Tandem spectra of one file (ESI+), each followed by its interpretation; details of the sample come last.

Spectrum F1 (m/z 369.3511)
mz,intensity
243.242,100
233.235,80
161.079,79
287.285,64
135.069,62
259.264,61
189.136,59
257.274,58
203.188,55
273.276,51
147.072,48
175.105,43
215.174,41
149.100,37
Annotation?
Tentative composition C27H45+. A better scan would help confirm this. Some main peaks are unassigned, so the spectrum may be mixed. Observed at 29.9 min.

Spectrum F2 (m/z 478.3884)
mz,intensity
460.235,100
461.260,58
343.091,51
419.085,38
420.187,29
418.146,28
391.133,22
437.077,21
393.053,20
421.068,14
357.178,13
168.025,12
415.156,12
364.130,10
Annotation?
Tentative composition C29H52NO4+. Some main peaks are unassigned, so the spectrum may be mixed. Observed at 30.2 min.

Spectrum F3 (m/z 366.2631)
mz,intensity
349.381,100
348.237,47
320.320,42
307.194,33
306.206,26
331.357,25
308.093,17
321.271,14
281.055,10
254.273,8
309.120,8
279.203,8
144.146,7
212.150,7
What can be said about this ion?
Tentative composition C21H36NO4+. Some main peaks are unassigned, so the spectrum may be mixed. Observed at 30.1 min.

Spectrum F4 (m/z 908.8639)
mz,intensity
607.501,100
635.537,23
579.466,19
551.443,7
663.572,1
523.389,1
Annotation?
Ion formula C57H114NO6+; adduct and structure open. Some main peaks are unassigned, so the spectrum may be mixed. Observed at 29.9 min.

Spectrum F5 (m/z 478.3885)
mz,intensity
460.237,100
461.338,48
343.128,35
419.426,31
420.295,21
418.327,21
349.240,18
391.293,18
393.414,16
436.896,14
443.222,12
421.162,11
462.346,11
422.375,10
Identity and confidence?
Tentative composition C29H52NO4+. Some main peaks are unassigned, so the spectrum may be mixed. Observed at 29.8 min.

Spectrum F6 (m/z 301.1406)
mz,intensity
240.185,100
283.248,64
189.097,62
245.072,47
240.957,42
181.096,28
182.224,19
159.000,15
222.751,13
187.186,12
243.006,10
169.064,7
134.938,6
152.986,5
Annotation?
Tentative composition C16H22NaO4+. A better scan would help confirm this. Some main peaks are unassigned, so the spectrum may be mixed. Observed at 29.8 min.

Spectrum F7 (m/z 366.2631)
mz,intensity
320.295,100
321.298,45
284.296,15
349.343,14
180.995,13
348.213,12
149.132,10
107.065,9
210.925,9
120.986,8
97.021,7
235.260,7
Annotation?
Tentative composition C21H36NO4+. A better scan would help confirm this. Observed at 30.1 min.

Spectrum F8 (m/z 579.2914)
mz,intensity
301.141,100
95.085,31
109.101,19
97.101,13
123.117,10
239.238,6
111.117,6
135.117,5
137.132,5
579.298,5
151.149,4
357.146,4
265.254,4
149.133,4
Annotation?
Tentative composition C32H44NaO8+. (p = 0.59). Observed at 30.1 min.
Assigned peaks: 95.085 C7H11+; 97.101 C7H13+; 109.101 C8H13+; 111.117 C8H15+; 123.117 C9H15+; 135.117 C10H15+; 137.132 C10H17+; 151.149 C11H19+; 239.238 C16H31O+; 265.254 C18H33O+; 301.141 C16H22NaO4+; 357.146 C22H22NaO3+; 579.298 C32H44NaO8+ (precursor)

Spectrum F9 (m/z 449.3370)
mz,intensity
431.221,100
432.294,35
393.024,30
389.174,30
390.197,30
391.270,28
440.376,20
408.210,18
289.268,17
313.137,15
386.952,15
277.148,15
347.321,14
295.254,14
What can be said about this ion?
Tentative composition C26H45N2O4+. A better scan would help confirm this. Some main peaks are unassigned, so the spectrum may be mixed. Observed at 29.8 min.

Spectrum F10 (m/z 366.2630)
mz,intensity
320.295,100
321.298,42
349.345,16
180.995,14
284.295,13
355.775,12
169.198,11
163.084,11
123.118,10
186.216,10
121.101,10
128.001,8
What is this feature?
Tentative composition C21H36NO4+. A better scan would help confirm this. Observed at 29.8 min.

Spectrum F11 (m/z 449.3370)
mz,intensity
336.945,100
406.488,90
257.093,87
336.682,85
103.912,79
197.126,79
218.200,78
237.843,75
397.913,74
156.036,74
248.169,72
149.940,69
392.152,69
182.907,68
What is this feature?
Tentative composition C26H45N2O4+. A better scan would help confirm this. Observed at 29.8 min.

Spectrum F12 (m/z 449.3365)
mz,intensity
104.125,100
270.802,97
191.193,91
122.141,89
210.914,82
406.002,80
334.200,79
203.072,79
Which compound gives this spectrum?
Tentative composition C26H45N2O4+. A better scan would help confirm this. Observed at 30.0 min.

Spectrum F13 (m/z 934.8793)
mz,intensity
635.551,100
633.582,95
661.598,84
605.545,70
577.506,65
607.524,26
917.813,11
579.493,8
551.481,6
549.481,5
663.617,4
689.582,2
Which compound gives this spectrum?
Tentative composition C59H116NO6+. Observed at 29.9 min.

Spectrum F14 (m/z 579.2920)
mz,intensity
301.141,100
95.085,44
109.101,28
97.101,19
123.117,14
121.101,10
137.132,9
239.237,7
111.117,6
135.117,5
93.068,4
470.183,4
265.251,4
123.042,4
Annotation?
Tentative composition C32H44NaO8+. (p = 0.59). Observed at 29.8 min.
Assigned peaks: 95.085 C7H11+; 97.101 C7H13+; 109.101 C8H13+; 111.117 C8H15+; 121.101 C9H13+; 123.042 C5H8NaO2+; 123.117 C9H15+; 135.117 C10H15+; 137.132 C10H17+; 239.237 C16H31O+; 265.251 C16H34NaO+; 301.141 C16H22NaO4+

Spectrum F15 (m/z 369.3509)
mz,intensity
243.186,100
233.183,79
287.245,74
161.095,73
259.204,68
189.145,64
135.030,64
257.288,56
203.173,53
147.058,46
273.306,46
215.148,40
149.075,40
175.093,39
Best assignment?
Ion formula C27H45+; adduct and structure open. A better scan would help confirm this. Some main peaks are unassigned, so the spectrum may be mixed. Observed at 30.0 min.

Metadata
Organism: Homo sapiens
Acquired on: LTQ Velos ETD
Clinical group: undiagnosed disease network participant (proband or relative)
Method: LC-MS/MS lipidomics positive mode
Material: blood plasma
Title: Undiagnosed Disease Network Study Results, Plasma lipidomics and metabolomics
